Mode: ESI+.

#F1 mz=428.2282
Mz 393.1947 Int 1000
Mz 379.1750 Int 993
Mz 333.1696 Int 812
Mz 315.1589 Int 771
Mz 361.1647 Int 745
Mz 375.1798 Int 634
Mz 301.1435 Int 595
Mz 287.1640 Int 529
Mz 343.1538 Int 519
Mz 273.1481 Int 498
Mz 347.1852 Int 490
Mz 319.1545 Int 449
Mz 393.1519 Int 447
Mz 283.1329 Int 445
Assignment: Ion C21H34NO8+, likely [M+NH4]+ of C21H30O8; structure open. Estimated probability 0.96. Eluted at 7.6 min.
Peak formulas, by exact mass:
  283.1329 C18H19O3+
  287.1640 C18H23O3+
  301.1435 C18H21O4+
  315.1589 C19H23O4+
  319.1545 C18H23O5+
  333.1696 C19H25O5+
  343.1538 C20H23O5+
  347.1852 C20H27O5+
  361.1647 C20H25O6+
  375.1798 C21H27O6+
  379.1750 C20H27O7+

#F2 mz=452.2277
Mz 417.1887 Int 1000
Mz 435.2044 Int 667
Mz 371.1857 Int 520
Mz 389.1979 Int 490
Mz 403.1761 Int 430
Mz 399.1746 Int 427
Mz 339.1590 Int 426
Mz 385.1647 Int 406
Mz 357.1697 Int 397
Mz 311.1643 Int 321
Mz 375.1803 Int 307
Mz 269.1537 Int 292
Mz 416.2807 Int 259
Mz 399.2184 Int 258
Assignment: Ion C23H34NO8+, likely [M+NH4]+ of C23H30O8; structure open. Estimated probability 0.95. Eluted at 7.6 min.
Peak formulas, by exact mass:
  269.1537 C18H21O2+
  311.1643 C20H23O3+
  339.1590 C21H23O4+
  357.1697 C21H25O5+
  371.1857 C22H27O5+
  375.1803 C21H27O6+
  385.1647 C22H25O6+
  403.1761 C22H27O7+

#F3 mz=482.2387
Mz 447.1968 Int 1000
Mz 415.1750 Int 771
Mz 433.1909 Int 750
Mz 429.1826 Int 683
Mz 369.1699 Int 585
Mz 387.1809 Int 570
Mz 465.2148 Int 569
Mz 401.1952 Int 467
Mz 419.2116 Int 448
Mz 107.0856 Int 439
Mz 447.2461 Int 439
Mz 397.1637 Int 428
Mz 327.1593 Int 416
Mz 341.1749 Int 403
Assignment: Ion C24H36NO9+, likely [M+NH4]+ of C24H32O9; structure open. A better scan would help confirm this. Estimated probability 0.93. Eluted at 7.4 min.
Peak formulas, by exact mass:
  107.0856 C8H11+
  341.1749 C21H25O4+
  369.1699 C22H25O5+
  387.1809 C22H27O6+
  397.1637 C23H25O6+
  401.1952 C23H29O6+
  415.1750 C23H27O7+

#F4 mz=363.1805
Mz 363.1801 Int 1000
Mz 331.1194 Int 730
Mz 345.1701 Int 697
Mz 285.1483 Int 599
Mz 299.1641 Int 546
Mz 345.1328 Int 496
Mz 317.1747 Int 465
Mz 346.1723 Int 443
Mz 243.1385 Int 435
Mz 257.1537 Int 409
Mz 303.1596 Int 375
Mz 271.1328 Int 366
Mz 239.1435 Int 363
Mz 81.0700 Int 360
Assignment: Ion C20H27O6+, likely [M+H]+ of C20H26O6; structure open. Estimated probability 0.83. Eluted at 7.7 min.
Peak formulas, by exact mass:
  81.0700 C6H9+
  239.1435 C17H19O+
  243.1385 C16H19O2+
  257.1537 C17H21O2+
  271.1328 C17H19O3+
  285.1483 C18H21O3+
  299.1641 C19H23O3+
  303.1596 C18H23O4+
  317.1747 C19H25O4+
  345.1701 C20H25O5+
  363.1801 precursor

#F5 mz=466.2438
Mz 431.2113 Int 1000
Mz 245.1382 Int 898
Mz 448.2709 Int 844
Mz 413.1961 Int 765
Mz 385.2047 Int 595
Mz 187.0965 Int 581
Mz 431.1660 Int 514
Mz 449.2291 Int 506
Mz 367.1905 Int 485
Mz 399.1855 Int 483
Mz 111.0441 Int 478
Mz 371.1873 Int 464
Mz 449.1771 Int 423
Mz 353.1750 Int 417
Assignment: The ion is C24H36NO8+. Estimated probability 0.98. Eluted at 7.3 min.
Peak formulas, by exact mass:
  111.0441 C6H7O2+
  187.0965 C9H15O4+
  245.1382 C12H21O5+
  353.1750 C22H25O4+
  367.1905 C23H27O4+
  413.1961 C24H29O6+

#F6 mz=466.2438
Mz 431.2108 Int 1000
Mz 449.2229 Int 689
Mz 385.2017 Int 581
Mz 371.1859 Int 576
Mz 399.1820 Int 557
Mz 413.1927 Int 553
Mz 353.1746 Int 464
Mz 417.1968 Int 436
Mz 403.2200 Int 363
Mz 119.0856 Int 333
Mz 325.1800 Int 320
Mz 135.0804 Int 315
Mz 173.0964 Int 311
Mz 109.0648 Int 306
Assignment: The ion is C24H36NO8+. Estimated probability 1.00. Eluted at 7.7 min.
Peak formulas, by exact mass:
  109.0648 C7H9O+
  119.0856 C9H11+
  135.0804 C9H11O+
  173.0964 C12H13O+
  325.1800 C21H25O3+
  353.1746 C22H25O4+
  371.1859 C22H27O5+
  385.2017 C23H29O5+
  403.2200 C19H33NO8+•

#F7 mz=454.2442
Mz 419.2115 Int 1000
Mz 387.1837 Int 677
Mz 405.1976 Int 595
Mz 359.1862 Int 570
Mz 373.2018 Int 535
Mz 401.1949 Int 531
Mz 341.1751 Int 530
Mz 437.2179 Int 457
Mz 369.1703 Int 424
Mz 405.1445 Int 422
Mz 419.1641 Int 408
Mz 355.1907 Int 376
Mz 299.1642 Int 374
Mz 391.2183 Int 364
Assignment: Ion C23H36NO8+, likely [M+NH4]+ of C23H32O8; structure open. Estimated probability 0.96. Eluted at 7.8 min.
Peak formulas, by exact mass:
  341.1751 C21H25O4+
  355.1907 C22H27O4+
  359.1862 C21H27O5+
  369.1703 C22H25O5+
  373.2018 C22H29O5+
  437.2179 C23H33O8+

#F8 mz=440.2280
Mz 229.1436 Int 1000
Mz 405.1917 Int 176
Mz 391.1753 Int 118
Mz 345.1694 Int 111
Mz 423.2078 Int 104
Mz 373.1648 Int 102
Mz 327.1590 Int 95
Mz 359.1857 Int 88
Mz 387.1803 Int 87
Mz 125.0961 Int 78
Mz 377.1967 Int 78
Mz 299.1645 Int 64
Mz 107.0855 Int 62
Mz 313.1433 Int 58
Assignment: Ion C22H34NO8+, likely [M+NH4]+ of C22H30O8; structure open. Estimated probability 0.74. Eluted at 7.6 min.
Peak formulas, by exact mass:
  107.0855 C8H11+
  125.0961 C8H13O+
  229.1436 C12H21O4+
  299.1645 C19H23O3+
  313.1433 C19H21O4+
  327.1590 C20H23O4+
  345.1694 C20H25O5+
  359.1857 C21H27O5+
  373.1648 C21H25O6+
  377.1967 C21H29O6+
  387.1803 C22H27O6+
  391.1753 C21H27O7+
  405.1917 C22H29O7+

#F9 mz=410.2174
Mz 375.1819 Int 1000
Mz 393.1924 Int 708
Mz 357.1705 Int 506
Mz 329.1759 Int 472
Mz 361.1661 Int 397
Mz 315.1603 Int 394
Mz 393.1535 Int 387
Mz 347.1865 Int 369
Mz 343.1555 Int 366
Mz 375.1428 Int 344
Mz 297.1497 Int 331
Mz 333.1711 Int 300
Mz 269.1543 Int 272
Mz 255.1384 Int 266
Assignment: Ion C21H32NO7+, likely [M+NH4]+ of C21H28O7; structure open. Estimated probability 0.97. Eluted at 7.2 min.
Peak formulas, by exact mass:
  269.1543 C18H21O2+
  297.1497 C19H21O3+
  315.1603 C19H23O4+
  329.1759 C20H25O4+
  347.1865 C20H27O5+
  357.1705 C21H25O5+

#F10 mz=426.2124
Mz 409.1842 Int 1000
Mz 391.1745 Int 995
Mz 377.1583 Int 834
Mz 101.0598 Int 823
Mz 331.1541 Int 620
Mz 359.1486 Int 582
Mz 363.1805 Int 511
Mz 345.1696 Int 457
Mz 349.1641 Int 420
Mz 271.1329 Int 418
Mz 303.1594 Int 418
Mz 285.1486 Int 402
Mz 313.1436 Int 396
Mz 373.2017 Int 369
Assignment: Ion C21H32NO8+, likely [M+NH4]+ of C21H28O8; structure open. Estimated probability 0.97. Eluted at 7.8 min.
Peak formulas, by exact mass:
  101.0598 C5H9O2+
  285.1486 C18H21O3+
  303.1594 C18H23O4+
  313.1436 C19H21O4+
  331.1541 C19H23O5+
  345.1696 C20H25O5+
  349.1641 C19H25O6+
  359.1486 C20H23O6+
  363.1805 C20H27O6+
  391.1745 C21H27O7+

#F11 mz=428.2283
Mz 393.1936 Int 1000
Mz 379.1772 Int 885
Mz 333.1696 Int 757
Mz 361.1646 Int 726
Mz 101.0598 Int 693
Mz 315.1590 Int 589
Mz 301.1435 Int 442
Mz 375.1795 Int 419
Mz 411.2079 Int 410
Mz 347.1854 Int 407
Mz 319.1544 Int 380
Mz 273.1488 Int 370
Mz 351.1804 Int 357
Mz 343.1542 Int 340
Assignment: Ion C21H34NO8+, likely [M+NH4]+ of C21H30O8; structure open. Estimated probability 0.93. Eluted at 7.9 min.
Peak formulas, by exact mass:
  101.0598 C5H9O2+
  301.1435 C18H21O4+
  315.1590 C19H23O4+
  319.1544 C18H23O5+
  333.1696 C19H25O5+
  343.1542 C20H23O5+
  347.1854 C20H27O5+
  351.1804 C19H27O6+
  361.1646 C20H25O6+
  375.1795 C21H27O6+

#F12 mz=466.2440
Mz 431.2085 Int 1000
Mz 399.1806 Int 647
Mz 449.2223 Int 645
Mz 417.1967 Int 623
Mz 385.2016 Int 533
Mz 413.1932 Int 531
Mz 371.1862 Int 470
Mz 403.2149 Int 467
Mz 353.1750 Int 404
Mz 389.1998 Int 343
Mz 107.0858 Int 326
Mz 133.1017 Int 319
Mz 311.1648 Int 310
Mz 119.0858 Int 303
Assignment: The ion is C24H36NO8+. Estimated probability 1.00. Eluted at 7.8 min.
Peak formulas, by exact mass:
  107.0858 C8H11+
  119.0858 C9H11+
  133.1017 C10H13+
  353.1750 C22H25O4+
  371.1862 C22H27O5+
  385.2016 C23H29O5+
  399.1806 C23H27O6+

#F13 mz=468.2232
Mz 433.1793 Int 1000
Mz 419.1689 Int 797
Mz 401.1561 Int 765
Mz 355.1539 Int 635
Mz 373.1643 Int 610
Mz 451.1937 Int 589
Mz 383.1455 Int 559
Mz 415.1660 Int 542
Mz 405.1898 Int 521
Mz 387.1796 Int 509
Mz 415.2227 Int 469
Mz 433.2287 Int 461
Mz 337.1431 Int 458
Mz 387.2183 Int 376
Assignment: Ion C23H34NO9+, likely [M+NH4]+ of C23H30O9; structure open. Estimated probability 0.96. Eluted at 7.2 min.
Peak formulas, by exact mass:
  337.1431 C21H21O4+
  355.1539 C21H23O5+
  373.1643 C21H25O6+
  387.1796 C22H27O6+

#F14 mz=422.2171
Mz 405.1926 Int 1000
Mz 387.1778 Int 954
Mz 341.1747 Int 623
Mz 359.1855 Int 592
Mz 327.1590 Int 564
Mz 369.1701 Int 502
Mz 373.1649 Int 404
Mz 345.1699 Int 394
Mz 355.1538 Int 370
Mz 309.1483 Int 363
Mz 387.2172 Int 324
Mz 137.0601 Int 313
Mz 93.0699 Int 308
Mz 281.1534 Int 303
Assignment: Ion C22H32NO7+, likely [M+NH4]+ of C22H28O7; structure open. Estimated probability 0.94. Eluted at 7.5 min.
Peak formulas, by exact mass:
  93.0699 C7H9+
  137.0601 C8H9O2+
  281.1534 C19H21O2+
  309.1483 C20H21O3+
  327.1590 C20H23O4+
  341.1747 C21H25O4+
  345.1699 C20H25O5+
  355.1538 C21H23O5+
  359.1855 C21H27O5+
  369.1701 C22H25O5+
  373.1649 C21H25O6+

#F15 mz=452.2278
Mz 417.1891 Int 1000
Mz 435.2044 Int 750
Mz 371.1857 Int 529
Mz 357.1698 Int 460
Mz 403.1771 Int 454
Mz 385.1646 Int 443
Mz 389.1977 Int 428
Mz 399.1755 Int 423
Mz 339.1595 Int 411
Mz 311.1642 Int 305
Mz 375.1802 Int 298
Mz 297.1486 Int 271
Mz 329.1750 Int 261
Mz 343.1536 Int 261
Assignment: Ion C23H34NO8+, likely [M+NH4]+ of C23H30O8; structure open. Estimated probability 0.94. Eluted at 7.5 min.
Peak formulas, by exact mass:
  311.1642 C20H23O3+
  329.1750 C20H25O4+
  339.1595 C21H23O4+
  343.1536 C20H23O5+
  357.1698 C21H25O5+
  371.1857 C22H27O5+
  375.1802 C21H27O6+
  385.1646 C22H25O6+

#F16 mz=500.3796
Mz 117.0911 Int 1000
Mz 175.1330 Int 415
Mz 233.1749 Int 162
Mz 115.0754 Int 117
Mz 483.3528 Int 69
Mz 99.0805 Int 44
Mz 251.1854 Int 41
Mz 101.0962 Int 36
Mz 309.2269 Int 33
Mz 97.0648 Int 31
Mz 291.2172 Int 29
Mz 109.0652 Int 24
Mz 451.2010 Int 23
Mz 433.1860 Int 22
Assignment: [M+NH4]+ of C24H50O9, probably PPG (8), CC(O)COC(C)COC(C)COC(C)COC(C)COC(C)COC(C)COC(C)CO. Class: Organooxygen compounds. Estimated probability 0.75. Eluted at 7.6 min.
Chance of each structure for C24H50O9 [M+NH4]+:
  75% PPG (8), CC(O)COC(C)COC(C)COC(C)COC(C)COC(C)COC(C)COC(C)CO
  5% OCCCOCCCOCCCOCCCOCCCOCCCOCCCOCCCO
  4% CC(O)COC(C)COC(C)COC(C)COCC(C)OCC(C)OCC(C)OCC(C)O
  16% other
Peak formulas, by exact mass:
  99.0805 C6H11O+
  115.0754 C6H11O2+
  117.0911 C6H13O2+
  175.1330 C9H19O3+
  233.1749 C12H25O4+
  251.1854 C12H27O5+
  483.3528 C24H51O9+

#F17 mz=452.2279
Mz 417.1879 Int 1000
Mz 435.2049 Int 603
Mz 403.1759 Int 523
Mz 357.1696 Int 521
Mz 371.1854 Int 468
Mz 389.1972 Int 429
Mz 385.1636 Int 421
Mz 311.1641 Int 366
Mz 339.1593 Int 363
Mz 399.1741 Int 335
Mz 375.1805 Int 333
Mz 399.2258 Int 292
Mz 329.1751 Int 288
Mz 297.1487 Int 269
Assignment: The ion is C23H34NO8+. Estimated probability 0.99. Eluted at 7.7 min.
Peak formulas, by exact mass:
  311.1641 C20H23O3+
  329.1751 C20H25O4+
  339.1593 C21H23O4+
  357.1696 C21H25O5+
  371.1854 C22H27O5+
  375.1805 C21H27O6+
  389.1972 C22H29O6+
  399.2258 C20H33NO7+•
  403.1759 C22H27O7+

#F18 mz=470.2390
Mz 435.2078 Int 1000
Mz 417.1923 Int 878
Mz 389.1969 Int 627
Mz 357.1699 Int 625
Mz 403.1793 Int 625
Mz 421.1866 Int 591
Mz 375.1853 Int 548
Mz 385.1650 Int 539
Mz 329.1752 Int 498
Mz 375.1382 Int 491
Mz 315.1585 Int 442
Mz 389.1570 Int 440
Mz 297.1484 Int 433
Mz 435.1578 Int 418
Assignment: The ion is C23H36NO9+. Estimated probability 1.00. Eluted at 7.0 min.
Peak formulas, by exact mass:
  329.1752 C20H25O4+
  357.1699 C21H25O5+
  385.1650 C22H25O6+
  389.1969 C22H29O6+
  417.1923 C23H29O7+
  421.1866 C22H29O8+

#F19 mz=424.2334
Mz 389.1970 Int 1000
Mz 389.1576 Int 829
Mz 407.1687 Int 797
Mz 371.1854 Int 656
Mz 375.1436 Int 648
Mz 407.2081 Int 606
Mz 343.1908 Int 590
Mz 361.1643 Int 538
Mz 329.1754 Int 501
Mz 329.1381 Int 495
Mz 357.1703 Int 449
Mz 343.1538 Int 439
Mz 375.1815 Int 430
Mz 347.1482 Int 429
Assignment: Ion C22H34NO7+, likely [M+NH4]+ of C22H30O7; structure open. Estimated probability 0.87. Eluted at 7.3 min.
Peak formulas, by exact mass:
  329.1381 C19H21O5+
  329.1754 C20H25O4+
  343.1538 C20H23O5+
  343.1908 C21H27O4+
  347.1482 C19H23O6+
  357.1703 C21H25O5+
  361.1643 C20H25O6+
  371.1854 C22H27O5+
  375.1815 C21H27O6+
  389.1970 C22H29O6+

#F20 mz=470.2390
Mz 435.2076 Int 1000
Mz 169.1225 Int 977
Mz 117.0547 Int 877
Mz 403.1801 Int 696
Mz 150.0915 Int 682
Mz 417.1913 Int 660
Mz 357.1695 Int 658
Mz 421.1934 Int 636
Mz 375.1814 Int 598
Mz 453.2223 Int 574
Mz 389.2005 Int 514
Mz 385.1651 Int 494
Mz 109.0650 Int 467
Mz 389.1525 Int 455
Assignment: Tentative composition C23H36NO9+. Estimated probability 0.75. Eluted at 7.2 min.
Peak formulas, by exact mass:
  109.0650 C7H9O+
  117.0547 C5H9O3+
  150.0915 C9H12NO+
  169.1225 C10H17O2+
  357.1695 C21H25O5+
  375.1814 C21H27O6+
  385.1651 C22H25O6+
  417.1913 C23H29O7+

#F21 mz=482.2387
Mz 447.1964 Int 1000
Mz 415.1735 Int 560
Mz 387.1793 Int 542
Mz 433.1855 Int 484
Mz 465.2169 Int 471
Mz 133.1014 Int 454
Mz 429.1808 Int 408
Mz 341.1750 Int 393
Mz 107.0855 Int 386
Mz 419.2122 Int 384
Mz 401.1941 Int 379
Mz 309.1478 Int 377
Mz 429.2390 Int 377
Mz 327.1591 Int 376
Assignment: Ion C24H36NO9+, likely [M+NH4]+ of C24H32O9; structure open. Estimated probability 0.96. Eluted at 7.7 min.
Peak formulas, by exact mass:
  107.0855 C8H11+
  133.1014 C10H13+
  341.1750 C21H25O4+
  433.1855 C23H29O8+

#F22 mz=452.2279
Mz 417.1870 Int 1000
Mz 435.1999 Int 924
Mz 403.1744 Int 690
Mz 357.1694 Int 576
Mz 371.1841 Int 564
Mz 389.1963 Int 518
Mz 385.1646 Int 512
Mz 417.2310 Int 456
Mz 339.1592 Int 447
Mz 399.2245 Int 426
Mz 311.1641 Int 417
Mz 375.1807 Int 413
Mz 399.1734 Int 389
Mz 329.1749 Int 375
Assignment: The ion is C23H34NO8+. Estimated probability 1.00. Eluted at 7.8 min.
Peak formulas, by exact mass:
  311.1641 C20H23O3+
  329.1749 C20H25O4+
  339.1592 C21H23O4+
  357.1694 C21H25O5+
  375.1807 C21H27O6+
  385.1646 C22H25O6+
  389.1963 C22H29O6+
  399.2245 C20H33NO7+•
  403.1744 C22H27O7+

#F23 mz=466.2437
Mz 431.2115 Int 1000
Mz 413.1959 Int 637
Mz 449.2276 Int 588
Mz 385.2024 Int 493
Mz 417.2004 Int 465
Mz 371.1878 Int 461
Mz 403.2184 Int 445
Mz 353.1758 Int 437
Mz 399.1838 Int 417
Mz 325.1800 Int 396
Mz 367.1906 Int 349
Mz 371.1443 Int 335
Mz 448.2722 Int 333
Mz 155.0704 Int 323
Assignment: Ion C24H36NO8+, likely [M+NH4]+ of C24H32O8; structure open. Eluted at 7.4 min.

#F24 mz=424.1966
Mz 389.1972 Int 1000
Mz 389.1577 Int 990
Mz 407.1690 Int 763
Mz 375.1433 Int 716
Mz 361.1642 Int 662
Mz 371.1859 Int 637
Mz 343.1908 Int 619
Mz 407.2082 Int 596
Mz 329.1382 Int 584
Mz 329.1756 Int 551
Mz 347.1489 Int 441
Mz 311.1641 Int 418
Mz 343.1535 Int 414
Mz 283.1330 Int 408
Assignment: Ion C21H30NO8+, likely [M+NH4]+ of C21H26O8; structure open. Estimated probability 0.93. Eluted at 7.3 min.
Peak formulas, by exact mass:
  283.1330 C18H19O3+
  311.1641 C20H23O3+
  329.1382 C19H21O5+
  329.1756 C20H25O4+
  343.1535 C20H23O5+
  347.1489 C19H23O6+
  361.1642 C20H25O6+
  375.1433 C20H23O7+

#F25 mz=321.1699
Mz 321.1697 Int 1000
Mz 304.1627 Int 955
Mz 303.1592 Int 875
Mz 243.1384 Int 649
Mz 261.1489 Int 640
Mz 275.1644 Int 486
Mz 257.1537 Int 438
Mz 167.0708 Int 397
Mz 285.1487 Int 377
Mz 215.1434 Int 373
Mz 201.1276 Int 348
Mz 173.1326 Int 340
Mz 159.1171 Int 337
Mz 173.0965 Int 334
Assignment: Ion C18H25O5+, likely [M+H]+ of C18H24O5; structure open. Estimated probability 0.85. Eluted at 7.8 min.
Peak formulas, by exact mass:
  159.1171 C12H15+
  167.0708 C9H11O3+
  173.0965 C12H13O+
  173.1326 C13H17+
  201.1276 C14H17O+
  215.1434 C15H19O+
  243.1384 C16H19O2+
  257.1537 C17H21O2+
  261.1489 C16H21O3+
  275.1644 C17H23O3+
  285.1487 C18H21O3+
  303.1592 C18H23O4+
  321.1697 precursor

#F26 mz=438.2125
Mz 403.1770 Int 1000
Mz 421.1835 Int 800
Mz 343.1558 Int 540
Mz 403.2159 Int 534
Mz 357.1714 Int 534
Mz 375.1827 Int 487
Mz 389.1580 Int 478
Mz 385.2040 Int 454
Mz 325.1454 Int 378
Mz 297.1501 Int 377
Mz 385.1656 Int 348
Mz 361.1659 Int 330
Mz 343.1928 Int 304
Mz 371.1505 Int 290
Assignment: The ion is C22H32NO8+. Eluted at 7.4 min.

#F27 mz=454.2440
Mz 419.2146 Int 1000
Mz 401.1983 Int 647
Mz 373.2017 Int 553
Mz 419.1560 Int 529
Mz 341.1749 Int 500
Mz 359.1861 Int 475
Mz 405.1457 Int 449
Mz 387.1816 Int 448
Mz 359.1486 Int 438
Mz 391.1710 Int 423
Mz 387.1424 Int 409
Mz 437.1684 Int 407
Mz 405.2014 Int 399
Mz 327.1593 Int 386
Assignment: The ion is C23H36NO8+. Estimated probability 0.99. Eluted at 7.4 min.
Peak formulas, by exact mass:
  327.1593 C20H23O4+
  341.1749 C21H25O4+
  359.1486 C20H23O6+
  359.1861 C21H27O5+
  373.2017 C22H29O5+
  387.1816 C22H27O6+

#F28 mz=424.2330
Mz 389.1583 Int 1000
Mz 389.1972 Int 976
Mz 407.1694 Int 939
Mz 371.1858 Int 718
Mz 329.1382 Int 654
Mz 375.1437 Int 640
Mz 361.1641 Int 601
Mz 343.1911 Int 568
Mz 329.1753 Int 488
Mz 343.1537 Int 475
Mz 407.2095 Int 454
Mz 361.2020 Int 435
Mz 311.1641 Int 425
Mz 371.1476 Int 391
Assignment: Ion C22H34NO7+, likely [M+NH4]+ of C22H30O7; structure open. Estimated probability 0.88. Eluted at 7.2 min.
Peak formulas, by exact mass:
  311.1641 C20H23O3+
  329.1382 C19H21O5+
  329.1753 C20H25O4+
  343.1537 C20H23O5+
  343.1911 C21H27O4+
  361.1641 C20H25O6+
  361.2020 C21H29O5+
  371.1858 C22H27O5+
  389.1972 C22H29O6+

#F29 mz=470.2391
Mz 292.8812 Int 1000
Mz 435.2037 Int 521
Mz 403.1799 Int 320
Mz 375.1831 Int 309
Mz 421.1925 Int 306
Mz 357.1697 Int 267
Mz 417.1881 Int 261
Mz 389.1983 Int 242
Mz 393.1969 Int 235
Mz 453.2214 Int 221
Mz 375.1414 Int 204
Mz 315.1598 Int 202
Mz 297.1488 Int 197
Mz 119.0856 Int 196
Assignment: Ion C23H36NO9+, likely [M+NH4]+ of C23H32O9; structure open. Eluted at 7.4 min.

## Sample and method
Source given for the study: Ocean Environmental Samples
Instrument: Q Exactive
Method: Q Exactive
Data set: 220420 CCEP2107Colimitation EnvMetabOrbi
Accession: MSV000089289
